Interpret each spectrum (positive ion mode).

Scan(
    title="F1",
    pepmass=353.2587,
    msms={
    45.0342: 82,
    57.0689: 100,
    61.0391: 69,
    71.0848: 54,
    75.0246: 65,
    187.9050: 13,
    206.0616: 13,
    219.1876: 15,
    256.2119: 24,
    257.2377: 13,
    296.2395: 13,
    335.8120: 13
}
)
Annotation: Fragments with one fitting formula: 71.0848 C5H11+, 57.0689 C4H9+, 45.0342 C2H5O+. No confident formula. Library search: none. Retention time: 1753 s. Collision energy 20.

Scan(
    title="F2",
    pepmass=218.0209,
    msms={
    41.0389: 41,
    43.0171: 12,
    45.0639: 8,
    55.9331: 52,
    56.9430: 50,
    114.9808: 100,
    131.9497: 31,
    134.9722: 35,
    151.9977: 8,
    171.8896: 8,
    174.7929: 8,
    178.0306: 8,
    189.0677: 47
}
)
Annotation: Reads as inorganic or metal-containing ion. Retention time: 1753 s. Collision energy 20.

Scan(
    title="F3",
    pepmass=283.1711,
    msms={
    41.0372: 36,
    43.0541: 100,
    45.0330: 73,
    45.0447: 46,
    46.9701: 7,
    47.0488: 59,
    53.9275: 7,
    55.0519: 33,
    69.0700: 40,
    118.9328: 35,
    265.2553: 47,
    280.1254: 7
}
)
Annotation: Fragments with one fitting formula: 69.0700 C5H9+, 47.0488 C2H7O+, 45.0330 C2H5O+, 43.0541 C3H7+, 41.0372 C3H5+. Ranked ion formulas (unconfirmed): C16H27O2S+ (score 0.17, explains 54%). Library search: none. Retention time: 1754 s. Collision energy 20.

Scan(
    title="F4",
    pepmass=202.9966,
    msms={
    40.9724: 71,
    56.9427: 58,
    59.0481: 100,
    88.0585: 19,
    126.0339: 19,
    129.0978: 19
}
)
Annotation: Reads as inorganic or metal-containing ion. A better scan would help confirm this. Retention time: 1754 s. Collision energy 20.

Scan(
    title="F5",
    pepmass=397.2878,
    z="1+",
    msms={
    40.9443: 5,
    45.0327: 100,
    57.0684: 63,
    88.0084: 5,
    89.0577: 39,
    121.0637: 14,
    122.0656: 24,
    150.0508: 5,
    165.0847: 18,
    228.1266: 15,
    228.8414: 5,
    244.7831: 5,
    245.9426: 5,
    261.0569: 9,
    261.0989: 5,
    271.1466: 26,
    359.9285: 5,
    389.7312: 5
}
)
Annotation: Fragments with one fitting formula: 89.0577 C4H9O2+, 57.0684 C4H9+, 45.0327 C2H5O+. No confident formula. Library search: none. Retention time: 1754 s. Collision energy 20.

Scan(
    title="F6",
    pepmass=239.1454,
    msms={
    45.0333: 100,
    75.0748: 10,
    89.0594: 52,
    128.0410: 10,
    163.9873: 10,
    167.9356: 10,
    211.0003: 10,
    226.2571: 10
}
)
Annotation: Ion C10H23O6+, likely [M+H]+ of C10H22O6; structure open. A better scan would help confirm this. Retention time: 1754 s. Collision energy 20.
Peak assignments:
- 89.0594 C4H9O2+
- 45.0333 C2H5O+
Ranked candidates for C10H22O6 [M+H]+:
- pentaethylene glycol, OCCOCCOCCOCCOCCO 0.46
- none of these 0.54

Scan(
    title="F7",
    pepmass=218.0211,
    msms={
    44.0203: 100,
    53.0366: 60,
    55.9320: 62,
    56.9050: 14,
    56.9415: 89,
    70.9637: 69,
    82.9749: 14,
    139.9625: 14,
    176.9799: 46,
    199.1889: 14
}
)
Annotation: Reads as inorganic or metal-containing ion. Retention time: 1754 s. Collision energy 20.

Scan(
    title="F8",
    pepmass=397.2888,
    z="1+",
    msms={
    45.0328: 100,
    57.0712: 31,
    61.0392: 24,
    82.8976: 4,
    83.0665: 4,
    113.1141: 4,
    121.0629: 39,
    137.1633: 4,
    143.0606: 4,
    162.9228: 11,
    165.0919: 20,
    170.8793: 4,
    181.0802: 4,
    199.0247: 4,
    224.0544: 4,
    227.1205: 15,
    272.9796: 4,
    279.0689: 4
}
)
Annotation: Fragments with one fitting formula: 57.0712 C4H9+, 45.0328 C2H5O+. No confident formula. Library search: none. Retention time: 1753 s. Collision energy 20.

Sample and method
Species: Homo sapiens
Mass spectrometer: Bruker TIMS tof MS
This injection: extract: FASP filtrate; material: urine; chromatography: Reversed phase; Bruker Intensity Solo 1.8 C18-2 (2.1 × 100 mm 1.8 μm 90 Å); sample source: Urine; factor: Metabolite peak Area
Project: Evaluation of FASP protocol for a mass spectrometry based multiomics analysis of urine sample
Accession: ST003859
